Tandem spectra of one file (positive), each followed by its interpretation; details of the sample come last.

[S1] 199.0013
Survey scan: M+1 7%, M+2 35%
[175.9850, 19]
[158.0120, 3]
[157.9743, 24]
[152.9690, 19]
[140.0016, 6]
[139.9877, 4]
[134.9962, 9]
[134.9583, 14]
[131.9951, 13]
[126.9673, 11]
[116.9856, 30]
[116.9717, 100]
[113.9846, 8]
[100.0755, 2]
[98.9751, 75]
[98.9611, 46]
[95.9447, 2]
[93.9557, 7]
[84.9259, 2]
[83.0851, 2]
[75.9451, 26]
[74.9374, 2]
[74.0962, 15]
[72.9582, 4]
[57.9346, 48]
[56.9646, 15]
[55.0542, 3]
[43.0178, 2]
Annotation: Likely inorganic or metal-containing ion. Elutes at 15.0 min. Collision energy 35.

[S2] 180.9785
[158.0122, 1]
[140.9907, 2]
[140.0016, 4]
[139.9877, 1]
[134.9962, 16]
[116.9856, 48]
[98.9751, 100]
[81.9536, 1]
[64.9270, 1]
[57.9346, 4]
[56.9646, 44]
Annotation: Likely inorganic or metal-containing ion. The spectrum may be mixed. Elutes at 15.0 min. Collision energy 35.

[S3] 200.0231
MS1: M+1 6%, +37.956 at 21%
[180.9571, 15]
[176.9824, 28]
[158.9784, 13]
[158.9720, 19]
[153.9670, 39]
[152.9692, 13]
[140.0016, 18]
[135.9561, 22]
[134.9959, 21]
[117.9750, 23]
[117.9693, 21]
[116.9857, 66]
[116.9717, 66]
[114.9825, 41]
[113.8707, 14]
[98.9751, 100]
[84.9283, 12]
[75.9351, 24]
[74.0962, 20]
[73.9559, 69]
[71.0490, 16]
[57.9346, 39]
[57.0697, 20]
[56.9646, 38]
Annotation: Likely inorganic or metal-containing ion. Elutes at 15.0 min. Collision energy 35.

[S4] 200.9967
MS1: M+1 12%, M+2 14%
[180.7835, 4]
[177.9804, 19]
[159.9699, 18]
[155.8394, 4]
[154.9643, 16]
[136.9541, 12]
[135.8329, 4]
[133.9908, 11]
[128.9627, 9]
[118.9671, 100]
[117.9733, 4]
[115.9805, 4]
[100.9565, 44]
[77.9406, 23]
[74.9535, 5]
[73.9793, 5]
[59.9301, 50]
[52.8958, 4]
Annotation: Likely inorganic or metal-containing ion. Elutes at 15.0 min. Collision energy 35.

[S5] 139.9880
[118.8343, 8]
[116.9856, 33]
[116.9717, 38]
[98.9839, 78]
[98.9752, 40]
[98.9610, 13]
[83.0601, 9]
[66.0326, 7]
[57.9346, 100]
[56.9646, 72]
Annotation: Likely inorganic or metal-containing ion. The spectrum may be mixed. Elutes at 15.0 min. Collision energy 35.

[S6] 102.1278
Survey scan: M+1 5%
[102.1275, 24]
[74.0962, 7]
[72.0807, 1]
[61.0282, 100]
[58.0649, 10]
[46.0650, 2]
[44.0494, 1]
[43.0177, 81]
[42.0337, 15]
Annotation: Ion formula C6H16N+; adduct and structure open. Some main peaks are unassigned, so the spectrum may be mixed. Elutes at 15.0 min. Collision energy 35.

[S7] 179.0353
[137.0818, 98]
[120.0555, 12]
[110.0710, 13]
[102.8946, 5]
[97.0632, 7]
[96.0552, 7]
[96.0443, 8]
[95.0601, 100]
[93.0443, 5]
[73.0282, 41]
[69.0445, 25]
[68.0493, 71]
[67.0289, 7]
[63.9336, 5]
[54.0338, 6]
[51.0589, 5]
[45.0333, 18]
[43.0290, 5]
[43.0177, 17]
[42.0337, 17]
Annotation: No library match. No confident formula. Fragments with one fitting formula: 93.0443 C5H5N2+, 73.0282 C3H5O2+, 67.0289 C3H3N2+, 45.0333 C2H5O+, 43.0177 C2H3O+. Elutes at 15.0 min. Collision energy 35.

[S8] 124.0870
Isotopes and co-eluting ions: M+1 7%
[124.0866, 22] precursor
[83.0602, 6] C4H7N2+ loss of C2H3N
[42.0337, 100] C2H4N+ loss of C4H6N2
Annotation: Ion C6H10N3+, likely [M+H]+ of C6H9N3; structure open. Elutes at 15.0 min. Collision energy 35.
Ranked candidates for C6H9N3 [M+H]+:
- 0.35 2,4,6-trimethyl-1,3,5-triazine, Cc1nc(C)nc(C)n1
- 0.65 something else

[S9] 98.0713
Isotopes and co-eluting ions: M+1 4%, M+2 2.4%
[84.0806, 2]
[84.0441, 2]
[83.0600, 1]
[73.0713, 1]
[72.0805, 8]
[60.0441, 21]
[59.0602, 100] C2H7N2+ loss of C2HN
[58.0649, 7] C3H8N+ loss of CN2
[58.0523, 2]
[57.0445, 5] C2H5N2+ loss of C2H3N
[56.0493, 7] C3H6N+ loss of CH2N2
[55.0540, 5]
[44.0493, 10] C2H6N+ loss of C2H2N2
[43.0177, 25]
[42.0337, 36] C2H4N+ loss of C2H4N2
Annotation: Best ion formula, uncertain: C4H8N3+. Elutes at 15.0 min. Collision energy 35.

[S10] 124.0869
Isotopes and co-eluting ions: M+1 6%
[109.0758, 32]
[86.0863, 4]
[86.0836, 19]
[85.0759, 20] C4H9N2+ loss of C2HN
[85.0395, 4]
[83.0601, 11] C4H7N2+ loss of C2H3N
[82.0648, 16] C5H8N+ loss of CH2N2
[81.0444, 8] C4H5N2+ loss of C2H5N
[70.9684, 4]
[70.0649, 15] C4H8N+ loss of C2H2N2
[68.0493, 83] C4H6N+ loss of C2H4N2
[67.0359, 3]
[59.0602, 61] C2H7N2+ loss of C4H3N
[58.0650, 21] C3H8N+ loss of C3H2N2
[56.0493, 11] C3H6N+ loss of C3H4N2
[54.9903, 3]
[48.0478, 3]
[44.0494, 58] C2H6N+ loss of C4H4N2
[43.0371, 4]
[42.0337, 100] C2H4N+ loss of C4H6N2
[41.0385, 20] C3H5+ loss of C3H5N3
Annotation: Ion C6H10N3+, likely [M+H]+ of C6H9N3; structure open. Elutes at 15.0 min. Collision energy 35.

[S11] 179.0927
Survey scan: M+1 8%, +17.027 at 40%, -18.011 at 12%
[179.0924, 10] precursor
[137.0819, 96] C6H9N4+ loss of C2H2O
[120.0553, 15] C6H6N3+ loss of C2H5NO
[111.0969, 3]
[110.0709, 11] C5H8N3+ loss of C3H3NO
[97.0633, 4]
[96.0553, 9] C4H6N3+ loss of C4H5NO
[96.0442, 9] C5H6NO+ loss of C3H5N3
[95.0601, 100] C5H7N2+ loss of C3H4N2O
[94.0651, 4]
[93.0443, 4] C5H5N2+ loss of C3H6N2O
[88.0392, 3]
[83.0602, 3]
[73.0282, 14]
[71.0604, 3]
[69.0445, 28] C3H5N2+ loss of C5H6N2O
[68.0493, 73] C4H6N+ loss of C4H5N3O
[67.0288, 5] C3H3N2+ loss of C5H8N2O
[59.9929, 3]
[56.0130, 4] C2H2NO+ loss of C6H9N3
[54.0337, 4]
[45.0334, 8] C2H5O+ loss of C6H6N4
[44.0494, 6] C2H6N+ loss of C6H5N3O
[43.0290, 5]
[43.0177, 17] C2H3O+ loss of C6H8N4
[42.0337, 18] C2H4N+ loss of C6H7N3O
Annotation: Ion C8H11N4O+, likely [M+H]+ of C8H10N4O; structure open. Elutes at 15.0 min. Collision energy 35.

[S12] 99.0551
[99.0550, 21] precursor
[88.0170, 3]
[82.0651, 7]
[82.0479, 29]
[82.0417, 5]
[81.0445, 4] C4H5N2+ loss of H2O
[59.0602, 3]
[58.0650, 4]
[58.0524, 9]
[58.0479, 21]
[58.0415, 6]
[58.0286, 8] C2H4NO+ loss of C2H3N
[57.0571, 8]
[57.0445, 33] C2H5N2+ loss of C2H2O
[56.0493, 10] C3H6N+ loss of HNCO
[55.0370, 33]
[54.0336, 17] C3H4N+ loss of CH3NO
[44.0494, 15] C2H6N+ loss of C2HNO
[43.0415, 3]
[43.0370, 18]
[43.0290, 5]
[43.0177, 5] C2H3O+ loss of C2H4N2
[42.0337, 100] C2H4N+ loss of C2H3NO
[41.0258, 8]
Annotation: Ion C4H7N2O+, likely [M+H]+ of C4H6N2O; structure open. The spectrum may be mixed. Elutes at 15.0 min. Collision energy 35.

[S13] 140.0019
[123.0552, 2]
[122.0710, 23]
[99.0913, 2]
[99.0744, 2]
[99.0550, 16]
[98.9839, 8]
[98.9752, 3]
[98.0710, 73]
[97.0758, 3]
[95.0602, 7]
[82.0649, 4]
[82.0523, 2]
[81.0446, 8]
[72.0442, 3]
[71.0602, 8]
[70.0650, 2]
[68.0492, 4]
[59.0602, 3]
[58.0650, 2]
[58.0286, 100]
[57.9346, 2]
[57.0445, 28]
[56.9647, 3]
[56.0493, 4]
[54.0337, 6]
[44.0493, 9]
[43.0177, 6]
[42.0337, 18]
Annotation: Likely inorganic or metal-containing ion. This scan alone may not settle the call. The spectrum may be mixed. Elutes at 15.1 min. Collision energy 35.

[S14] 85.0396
[85.0394, 10] precursor
[68.0492, 4]
[58.0649, 1]
[44.0493, 69]
[42.0337, 100] C2H4N+ loss of HNCO
[41.0384, 1]
Annotation: Ion C3H5N2O+, likely [M+H]+ of C3H4N2O; structure open. The spectrum may be mixed. Elutes at 15.1 min. Collision energy 35.
Ranked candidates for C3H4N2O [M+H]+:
- 0.10 2-methyl-1,3,4-oxadiazole, Cc1nnco1
- 0.90 something else

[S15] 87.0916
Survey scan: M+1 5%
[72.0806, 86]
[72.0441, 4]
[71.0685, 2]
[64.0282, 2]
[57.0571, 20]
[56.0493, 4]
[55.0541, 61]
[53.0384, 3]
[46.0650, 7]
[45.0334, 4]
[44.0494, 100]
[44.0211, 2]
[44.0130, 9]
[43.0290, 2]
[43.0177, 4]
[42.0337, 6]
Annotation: Ion formula C4H11N2+; adduct and structure open. Elutes at 15.1 min. Collision energy 35.

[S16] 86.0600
[86.0599, 41] precursor
[71.0727, 21]
[71.0603, 5]
[70.0649, 11]
[69.0697, 3]
[69.0571, 8]
[69.0333, 8] C4H5O+ loss of NH3
[68.0493, 6] C4H6N+ loss of H2O
[66.9397, 2]
[58.0649, 30] C3H8N+ loss of CO
[56.9433, 2]
[56.0493, 10] C3H6N+ loss of CH2O
[55.0540, 11]
[54.0337, 4]
[45.0527, 22]
[45.0464, 3]
[44.0494, 100] C2H6N+ loss of C2H2O
[44.0130, 3]
[43.0415, 8]
[43.0371, 38]
[43.0308, 6]
[43.0177, 20] C2H3O+ loss of C2H5N
[42.0337, 62] C2H4N+ loss of C2H4O
[41.0385, 19] C3H5+ loss of CH3NO
Annotation: Ion C4H8NO+, likely [M+H]+ of C4H7NO; structure open. The spectrum may be mixed. Elutes at 15.1 min. Collision energy 35.

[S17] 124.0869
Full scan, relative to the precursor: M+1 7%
[96.8753, 2]
[83.0602, 2]
[43.0370, 37]
[43.0307, 8]
[42.0337, 100] C2H4N+ loss of C4H6N2
Annotation: Ion C6H10N3+, likely [M+H]+ of C6H9N3; structure open. Elutes at 15.1 min. Collision energy 35.
Ranked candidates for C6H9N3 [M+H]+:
- 0.44 3,3'-Iminobispropanenitrile, N#CCCNCCC#N
- 0.06 2-amino-4,6-dimethylpyrimidine, Cc1cc(C)nc(N)n1
- 0.50 something else

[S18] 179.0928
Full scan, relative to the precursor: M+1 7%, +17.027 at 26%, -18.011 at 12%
[179.0924, 10] precursor
[153.9579, 2]
[137.0818, 86] C6H9N4+ loss of C2H2O
[120.0553, 15] C6H6N3+ loss of C2H5NO
[119.0377, 3]
[110.0709, 15] C5H8N3+ loss of C3H3NO
[97.0631, 4]
[97.0394, 7] C4H5N2O+ loss of C4H6N2
[96.0554, 8] C4H6N3+ loss of C4H5NO
[96.0441, 8] C5H6NO+ loss of C3H5N3
[95.0601, 100] C5H7N2+ loss of C3H4N2O
[93.0446, 4] C5H5N2+ loss of C3H6N2O
[83.0602, 3]
[82.0650, 3]
[81.0445, 3]
[73.0281, 4]
[69.0445, 31] C3H5N2+ loss of C5H6N2O
[68.0492, 72] C4H6N+ loss of C4H5N3O
[67.0290, 3]
[56.0492, 3]
[56.0129, 17] C2H2NO+ loss of C6H9N3
[55.0289, 2]
[54.0338, 4] C3H4N+ loss of C5H7N3O
[44.0494, 7] C2H6N+ loss of C6H5N3O
[43.0290, 6]
[43.0177, 18] C2H3O+ loss of C6H8N4
[42.0337, 28] C2H4N+ loss of C6H7N3O
[41.0385, 3]
Annotation: Ion C8H11N4O+, likely [M+H]+ of C8H10N4O; structure open. Elutes at 15.1 min. Collision energy 35.

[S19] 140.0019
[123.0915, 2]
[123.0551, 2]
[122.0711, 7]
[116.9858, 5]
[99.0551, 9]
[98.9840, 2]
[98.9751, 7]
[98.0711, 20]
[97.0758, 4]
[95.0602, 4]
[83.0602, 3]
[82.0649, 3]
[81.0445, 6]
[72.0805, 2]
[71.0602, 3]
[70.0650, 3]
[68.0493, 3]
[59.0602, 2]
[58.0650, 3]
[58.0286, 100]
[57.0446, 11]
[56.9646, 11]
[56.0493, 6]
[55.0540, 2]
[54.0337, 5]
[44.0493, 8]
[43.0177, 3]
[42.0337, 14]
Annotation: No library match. No confident formula. Fragments with one fitting formula: 58.0286 C2H4NO+, 44.0493 C2H6N+, 42.0337 C2H4N+. The spectrum may be mixed. Elutes at 15.1 min. Collision energy 35.

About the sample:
Organism or sample type: Homo sapiens
MS platform: Thermo Orbitrap Fusion Lumos Tribrid
Treatment: untreated control
Health: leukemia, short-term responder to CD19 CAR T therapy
Material: CAR-T cells
Method: HILIC positive mode
This injection: outcome: Short term responders
Study: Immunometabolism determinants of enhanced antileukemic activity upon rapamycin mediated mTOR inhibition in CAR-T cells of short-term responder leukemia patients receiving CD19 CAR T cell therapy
